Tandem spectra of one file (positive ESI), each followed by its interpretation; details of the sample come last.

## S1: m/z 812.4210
Small peaks, ≤ 5 %: m/z 495.2602, 466.2377, 349.1942, 207.1136 [C11H15N2O2+]
Mid-size peaks, 5–25 %: m/z 812.4205 [C40H58N7O11+ precursor], 477.2504, 467.2634, 465.2365, 449.2554, 348.1910, 331.1837, 319.1706, 300.1555, 282.1455, 261.1600 [C15H21N2O2+], 233.1650 [C14H21N2O+], 221.1141, 199.1085 [C9H15N2O3+], 171.1130 [C8H15N2O2+], 120.0820
Big peaks, > 25 %: m/z 330.1816, 318.1667
Annotation: Ion formula probably C40H58N7O11+. (p = 0.69). It comes off at 4.8 min.
Structure candidates for C40H57N7O11 [M+H]+, most likely first: CC(C)CC(NC(=O)C(N)Cc1ccccc1)C(=O)NC(CO)C(=O)NC(Cc1ccccc1)C(=O)N1CCCC1C(=O)NC(C(=O)NC(C(=O)O)C(C)O)C(C)O (in silico), p=0.13 | something else, p=0.87

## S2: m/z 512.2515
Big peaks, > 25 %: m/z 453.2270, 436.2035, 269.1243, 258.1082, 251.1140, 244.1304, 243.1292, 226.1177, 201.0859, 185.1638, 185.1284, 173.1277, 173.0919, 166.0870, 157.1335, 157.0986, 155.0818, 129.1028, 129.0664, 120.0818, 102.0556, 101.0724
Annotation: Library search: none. No formula scored well. Low-mass fragments fit 102.0556 C4H8NO2+, 101.0724 C4H9N2O+. It comes off at 4.6 min.

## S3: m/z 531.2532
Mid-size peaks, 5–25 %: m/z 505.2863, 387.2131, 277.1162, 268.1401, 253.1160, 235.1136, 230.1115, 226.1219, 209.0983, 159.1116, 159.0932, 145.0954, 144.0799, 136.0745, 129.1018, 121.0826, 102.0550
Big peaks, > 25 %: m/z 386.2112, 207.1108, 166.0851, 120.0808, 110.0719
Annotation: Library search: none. No formula scored well. Low-mass fragments fit 145.0954 C6H13N2O2+, 102.0550 C4H8NO2+. It comes off at 4.5 min.

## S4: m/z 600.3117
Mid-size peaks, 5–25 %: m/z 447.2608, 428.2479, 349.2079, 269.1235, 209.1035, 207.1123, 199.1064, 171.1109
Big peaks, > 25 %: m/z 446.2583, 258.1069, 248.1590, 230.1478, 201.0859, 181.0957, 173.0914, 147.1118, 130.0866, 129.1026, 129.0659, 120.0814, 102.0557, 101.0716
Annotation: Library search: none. No formula scored well. Low-mass fragments fit 102.0557 C4H8NO2+, 101.0716 C4H9N2O+. It comes off at 5.3 min.

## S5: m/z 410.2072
Small peaks, ≤ 5 %: m/z 280.1698, 279.1136, 233.1624, 203.1163, 173.1264, 133.0846, 131.0678, 110.0708, 103.0551
Mid-size peaks, 5–25 %: m/z 279.1661, 252.1215, 207.1006, 177.1012 [C10H13N2O+], 158.0952 [C11H12N+], 132.0797 [C9H10N+], 130.0640 [C9H8N+], 121.0835, 105.0692 [C8H9+], 104.0528 [C4H10NS+]
Big peaks, > 25 %: m/z 251.1186, 206.0974, 120.0808
Annotation: Tentatively Met-Phe-Leu, CSCCC(N)C(=O)NC(Cc1ccccc1)C(=O)NC(CC(C)C)C(=O)O or a related isomer (C20H31N3O4S, [M+H]+). (p = 0.55). It comes off at 4.5 min.
Structure candidates for C20H31N3O4S [M+H]+, most likely first: Met-Phe-Leu, CSCCC(N)C(=O)NC(Cc1ccccc1)C(=O)NC(CC(C)C)C(=O)O, p=0.55 | Met-Phe-Ile, CCC(C)C(NC(=O)C(Cc1ccccc1)NC(=O)C(N)CCSC)C(=O)O, p=0.06 | something else, p=0.39

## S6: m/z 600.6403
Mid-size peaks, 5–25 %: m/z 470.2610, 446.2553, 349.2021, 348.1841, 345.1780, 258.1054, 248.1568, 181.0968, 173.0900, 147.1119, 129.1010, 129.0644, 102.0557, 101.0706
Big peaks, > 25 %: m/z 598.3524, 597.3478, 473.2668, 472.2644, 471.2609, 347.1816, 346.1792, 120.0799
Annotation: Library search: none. No formula scored well. Low-mass fragments fit 102.0557 C4H8NO2+, 101.0706 C4H9N2O+. It comes off at 5.4 min.

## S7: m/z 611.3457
Small peaks, ≤ 5 %: m/z 611.3434 [C33H47N4O7+ precursor], 595.3418, 486.2612, 450.2409, 346.1775, 331.1647, 330.1540, 303.1701, 302.1593, 289.1544, 194.0819, 180.1022 [C10H14NO2+]
Mid-size peaks, 5–25 %: m/z 594.3381, 470.2572, 345.1772, 343.1658, 329.1492, 301.1555
Big peaks, > 25 %: m/z 593.3347 [C33H45N4O6+ (H2O lost)], 469.2544, 468.2508, 344.1740
Annotation: Ion C33H47N4O7+, likely [M+H]+ of C33H46N4O7; structure open. This scan alone may not settle the call. (p = 0.90). It comes off at 5.1 min.

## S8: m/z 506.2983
Small peaks, ≤ 5 %: m/z 417.2122 [C21H29N4O5+ (C4H11NO lost)], 238.1265
Mid-size peaks, 5–25 %: m/z 407.2269 [C20H31N4O5+ (C5H9NO lost)], 341.2165 [C16H29N4O4+ (C9H11NO2 lost)], 313.2234 [C15H29N4O3+ (C10H11NO3 lost)], 294.1447 [C14H20N3O4+], 271.1844, 242.1502 [C11H20N3O3+], 239.1755 [C13H23N2O2+], 237.1233 [C12H17N2O3+], 214.1609, 186.1683, 167.0888, 129.0662 [C5H9N2O2+], 110.0732, 101.0719 [C4H9N2O+]
Big peaks, > 25 %: m/z 270.1815 [C13H24N3O3+], 213.1599 [C11H21N2O2+], 185.1652 [C10H21N2O+], 171.1132 [C8H15N2O2+], 166.0867 [C9H12NO2+], 120.0815
Annotation: Ion C25H40N5O6+, likely [M+H]+ of C25H39N5O6; structure open. (p = 0.90). It comes off at 4.2 min.

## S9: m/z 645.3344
Small peaks, ≤ 5 %: m/z 528.2438 [C26H34N5O7+ (C4H11N3O lost)], 417.2119, 270.1437, 228.1147, 111.0748
Mid-size peaks, 5–25 %: m/z 645.3283 [C30H45N8O8+ precursor], 546.2545 [C26H36N5O8+ (C4H9N3 lost)], 494.2699, 445.2054, 326.1813, 298.1380, 252.1524, 224.1560, 209.1019, 169.0963, 141.1023 [C7H13N2O+], 138.0668 [C6H8N3O+]
Big peaks, > 25 %: m/z 251.1489, 227.1122, 223.1544, 178.1334 [C10H16N3+], 110.0719 [C5H8N3+]
Annotation: Ion formula probably C30H45N8O8+. (p = 0.52). It comes off at 3.9 min.

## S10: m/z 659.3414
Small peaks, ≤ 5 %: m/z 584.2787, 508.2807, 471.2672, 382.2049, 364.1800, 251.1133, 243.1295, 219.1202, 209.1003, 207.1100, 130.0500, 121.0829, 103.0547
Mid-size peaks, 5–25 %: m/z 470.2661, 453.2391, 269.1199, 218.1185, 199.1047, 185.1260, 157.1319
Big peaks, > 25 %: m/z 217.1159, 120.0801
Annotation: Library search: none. Ranked ion formulas (unconfirmed): C40H48N2NaO5+ (score 0.17, explains 97%). It comes off at 5.3 min.

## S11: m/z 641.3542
Mid-size peaks, 5–25 %: m/z 591.3143 [C33H43N4O6+ (CH6O2 lost)], 499.2589, 486.2520, 468.2407 [C27H34NO6+ (C7H15N3O2 lost)], 467.2302 [C25H31N4O5+ (C9H18O3 lost)], 439.2247 [C25H31N2O5+], 359.1623, 343.1583, 321.1785, 303.1679, 237.1292 [C17H17O+], 209.1019, 201.1262, 187.1084 [C8H15N2O3+], 169.0950, 129.1033, 120.0809, 110.0704 [C5H8N3+]
Big peaks, > 25 %: m/z 498.2610, 485.2480, 484.2426, 466.2316 [C26H32N3O5+ (C8H17NO3 lost)]
Annotation: Ion C34H49N4O8+, likely [2M+H]+ of C17H24N2O4; structure open. This ion alone may not settle the call. (p = 0.72). It comes off at 5.1 min.

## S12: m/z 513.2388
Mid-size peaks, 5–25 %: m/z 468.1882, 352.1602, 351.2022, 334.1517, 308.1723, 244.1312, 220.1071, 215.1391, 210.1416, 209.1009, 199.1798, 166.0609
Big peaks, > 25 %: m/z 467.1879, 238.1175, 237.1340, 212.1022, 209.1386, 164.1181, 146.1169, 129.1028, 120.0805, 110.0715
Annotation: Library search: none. Ranked ion formulas (unconfirmed): C19H37N4O12+ (score 0.09, explains 100%). It comes off at 4.1 min.

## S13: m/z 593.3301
Small peaks, ≤ 5 %: m/z 466.2331, 327.1704, 303.1660, 285.1585, 223.1525, 213.1629, 209.0993, 166.0853, 159.0940
Mid-size peaks, 5–25 %: m/z 591.3138, 470.2590 [C27H36NO6+ (C6H9N3 lost)], 469.2517 [C30H33N2O3+ (C3H12N2O3 lost)], 346.1784, 271.1430, 129.1024, 120.0808, 110.0707 [C5H8N3+]
Big peaks, > 25 %: m/z 593.3300 [C33H45N4O6+ precursor], 468.2468 [C26H34N3O5+ (C7H11NO lost)], 345.1746, 344.1703, 343.1638
Annotation: Ion C33H45N4O6+, likely [M+H]+ of C33H44N4O6; structure open. (p = 0.85). It comes off at 5.3 min.
Structure candidates for C33H44N4O6 [M+H]+, most likely first: CCC1=C(C)C(=O)NC1CC1=NC(=Cc2[nH]c(CC3NC(=O)C(CC)C3C)c(C)c2CCC(=O)O)C(CCC(=O)O)=C1C (in silico), p=0.12 | CCC=C(C)C(Cc1[nH]c(C=C2N=C(CC3NC(=O)C(C)=C3CC)C(C)=C2CCC(=O)O)c(CCC(=O)O)c1C)NC=O, p=0.04 | something else, p=0.84

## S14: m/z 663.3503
Small peaks, ≤ 5 %: m/z 663.3506 [C35H47N6O7+ precursor], 362.2070, 304.1572, 284.1383, 261.1244, 256.1457, 206.1003, 200.1463, 197.1304, 188.0704 [C11H10NO2+], 172.1517, 159.0910, 137.0799
Mid-size peaks, 5–25 %: m/z 466.2177, 465.2143, 303.1533, 233.1286 [C13H17N2O2+], 205.0977 [C11H13N2O2+], 199.1447 [C10H19N2O2+], 171.1499 [C9H19N2O+], 136.0766 [C8H10NO+]
Big peaks, > 25 %: m/z 302.1506
Annotation: [M+H]+ of C35H46N6O7; probably Tynorphin, CC(C)C(N)C(=O)NC(C(=O)NC(Cc1ccc(O)cc1)C(=O)N1CCCC1C(=O)NC(Cc1c[nH]c2ccccc12)C(=O)O)C(C)C or a near isomer. (p = 0.76). It comes off at 4.7 min.
Structure candidates for C35H46N6O7 [M+H]+, most likely first: Tynorphin, CC(C)C(N)C(=O)NC(C(=O)NC(Cc1ccc(O)cc1)C(=O)N1CCCC1C(=O)NC(Cc1c[nH]c2ccccc12)C(=O)O)C(C)C, p=0.76 | something else, p=0.24

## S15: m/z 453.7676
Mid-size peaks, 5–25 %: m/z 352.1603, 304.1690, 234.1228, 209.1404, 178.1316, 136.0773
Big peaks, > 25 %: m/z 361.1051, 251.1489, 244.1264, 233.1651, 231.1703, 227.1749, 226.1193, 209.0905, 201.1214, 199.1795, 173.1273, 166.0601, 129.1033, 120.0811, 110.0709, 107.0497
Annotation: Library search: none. No formula scored well. It comes off at 4.8 min.

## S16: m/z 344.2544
Small peaks, ≤ 5 %: m/z 245.1862, 232.1716, 228.1761, 213.1597, 201.1205, 186.1684, 182.1530, 171.1879, 146.1163, 129.1023, 128.1072, 118.0868 [C5H12NO2+], 110.0708, 101.0719
Mid-size peaks, 5–25 %: m/z 227.1748 [C12H23N2O2+ (C5H11NO2 lost)], 200.1822, 185.1637 [C10H21N2O+ (C7H13NO3 lost)], 173.1272 [C8H17N2O2+ (C9H17NO2 lost)]
Big peaks, > 25 %: m/z 231.1688 [C11H23N2O3+ (C6H11NO lost)], 199.1805 [C11H23N2O+ (C6H11NO3 lost)]
Annotation: Ion C17H34N3O4+, likely [M+H]+ of C17H33N3O4; structure open. (p = 1.00). It comes off at 3.8 min.
Structure candidates for C17H33N3O4 [M+H]+, most likely first: Leu-Leu-Val, CC(C)CC(N)C(=O)NC(CC(C)C)C(=O)NC(C(=O)O)C(C)C, p=0.08 | Ile-Leu-Val, CCC(C)C(N)C(=O)NC(CC(C)C)C(=O)NC(C(=O)O)C(C)C, p=0.03 | something else, p=0.89

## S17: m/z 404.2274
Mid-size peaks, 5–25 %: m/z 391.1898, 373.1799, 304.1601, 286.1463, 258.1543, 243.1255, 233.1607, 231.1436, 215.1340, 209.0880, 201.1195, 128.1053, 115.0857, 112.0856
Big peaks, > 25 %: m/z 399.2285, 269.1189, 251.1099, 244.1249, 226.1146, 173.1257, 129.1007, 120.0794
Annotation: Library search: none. No formula scored well. Low-mass fragments fit 115.0857 C5H11N2O+. It comes off at 4.4 min.

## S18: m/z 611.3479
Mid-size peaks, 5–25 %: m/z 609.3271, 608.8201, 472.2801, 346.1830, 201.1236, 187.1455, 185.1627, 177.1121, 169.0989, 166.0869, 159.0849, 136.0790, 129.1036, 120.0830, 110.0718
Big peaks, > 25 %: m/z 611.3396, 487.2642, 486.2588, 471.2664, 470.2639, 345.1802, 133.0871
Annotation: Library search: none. Ranked ion formulas (unconfirmed): C30H51N4O7S+ (score 0.14, explains 96%). It comes off at 4.9 min.

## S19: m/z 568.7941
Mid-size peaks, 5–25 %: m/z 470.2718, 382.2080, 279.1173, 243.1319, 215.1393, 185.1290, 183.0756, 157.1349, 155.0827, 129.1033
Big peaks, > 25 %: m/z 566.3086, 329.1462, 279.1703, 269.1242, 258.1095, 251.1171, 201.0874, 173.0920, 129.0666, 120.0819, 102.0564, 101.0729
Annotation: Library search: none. No formula scored well. Low-mass fragments fit 102.0564 C4H8NO2+. It comes off at 5.2 min.

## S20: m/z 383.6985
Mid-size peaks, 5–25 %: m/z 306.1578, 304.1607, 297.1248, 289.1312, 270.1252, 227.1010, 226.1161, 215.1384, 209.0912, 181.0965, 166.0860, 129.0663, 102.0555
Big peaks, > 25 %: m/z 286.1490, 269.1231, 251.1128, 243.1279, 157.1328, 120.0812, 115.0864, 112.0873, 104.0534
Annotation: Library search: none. No formula scored well. Low-mass fragments fit 115.0864 C5H11N2O+, 102.0555 C4H8NO2+. It comes off at 3.9 min.

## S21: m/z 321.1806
Small peaks, ≤ 5 %: m/z 285.1591 [C17H21N2O2+ (2 H2O lost)], 194.1145, 135.1020 [C6H15O3+ (C11H10N2O lost)], 127.0950
Mid-size peaks, 5–25 %: m/z 303.1637, 275.1723 [C16H23N2O2+ (CH2O2 lost)], 261.1580 [C15H21N2O2+ (C2H4O2 lost)], 233.1640 [C14H21N2O+ (C3H4O3 lost)], 196.0961 [C10H14NO3+ (C7H11NO lost)], 179.0893, 169.1046, 151.0952, 137.0781, 134.0968 [C9H12N+ (C8H13NO4 lost)], 126.0916 [C7H12NO+ (C10H13NO3 lost)], 122.0962 [C8H12N+ (C9H13NO4 lost)], 109.0854
Big peaks, > 25 %: m/z 178.0862 [C10H12NO2+ (C7H13NO2 lost)], 168.1018 [C9H14NO2+ (C8H11NO2 lost)], 150.0912 [C9H12NO+ (C8H13NO3 lost)], 136.0759 [C8H10NO+ (C9H15NO3 lost)], 108.0814 [C7H10N+]
Annotation: Ion C17H25N2O4+, likely [M+H]+ of C17H24N2O4; structure open. (p = 0.89). It comes off at 5.1 min.

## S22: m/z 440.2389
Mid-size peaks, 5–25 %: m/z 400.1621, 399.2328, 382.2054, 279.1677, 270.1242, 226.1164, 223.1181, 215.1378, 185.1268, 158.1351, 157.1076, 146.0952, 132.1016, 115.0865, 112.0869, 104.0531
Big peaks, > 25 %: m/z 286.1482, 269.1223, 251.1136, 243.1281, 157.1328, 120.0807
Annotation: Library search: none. No formula scored well. Low-mass fragments fit 115.0865 C5H11N2O+. It comes off at 4.6 min.

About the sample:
Species: Homo sapiens
Instrument: maXis
Study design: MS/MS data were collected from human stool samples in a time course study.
Method: maXis instrument, MS/MS
Material: stool
Dataset: Human Stool Study from Human Stool
Keywords: Human, Time Course, Stool
